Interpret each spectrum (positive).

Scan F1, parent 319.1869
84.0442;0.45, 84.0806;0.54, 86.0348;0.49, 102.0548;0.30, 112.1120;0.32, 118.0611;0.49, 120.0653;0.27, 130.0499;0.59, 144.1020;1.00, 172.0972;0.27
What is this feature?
Tentative composition C14H27N2O6+. Confidence 0.73. Observed at 96 s.
Peak assignments: m/z 84.0442 C4H6NO+ | m/z 84.0806 C5H10N+ | m/z 102.0548 C4H8NO2+ | m/z 112.1120 C7H14N+ | m/z 120.0653 C4H10NO3+ | m/z 130.0499 C5H8NO3+ | m/z 144.1020 C7H14NO2+ | m/z 172.0972 C8H14NO3+

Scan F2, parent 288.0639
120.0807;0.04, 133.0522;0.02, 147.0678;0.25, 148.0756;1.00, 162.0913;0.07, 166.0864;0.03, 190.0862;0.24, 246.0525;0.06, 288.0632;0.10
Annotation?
Losses from the precursor: H3PO4 to 190.0862. Formula candidates: C11H15NO6P+ (97% of fragment height); C12H15ClNO5+ (100% of fragment height). If right, neutral C11H14NO6P, [M+H]+. If C11H15NO6P+: main product ions: 246.0525 C9H13NO5P+, 190.0862 C11H12NO2+, 162.0913 C10H12NO+, 148.0756 C9H10NO+. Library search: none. Observed at 97 s.

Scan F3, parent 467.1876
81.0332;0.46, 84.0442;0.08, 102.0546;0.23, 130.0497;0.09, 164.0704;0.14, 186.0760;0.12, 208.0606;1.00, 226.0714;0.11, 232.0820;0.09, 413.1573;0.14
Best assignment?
Small ions: 130.0497 C5H8NO3+, 102.0546 C4H8NO2+, 84.0442 C4H6NO+. Formula: undetermined. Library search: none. Observed at 97 s.

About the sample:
Species: Burkholderia
Acquired on: Orbitrap ID-X
Study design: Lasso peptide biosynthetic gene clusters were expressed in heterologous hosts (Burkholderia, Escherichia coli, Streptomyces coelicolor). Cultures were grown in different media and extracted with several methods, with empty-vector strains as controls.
Medium: M20
Extract: methanol pellet extraction
Method: Orbitrap ID-X LC-MS/MS
Project: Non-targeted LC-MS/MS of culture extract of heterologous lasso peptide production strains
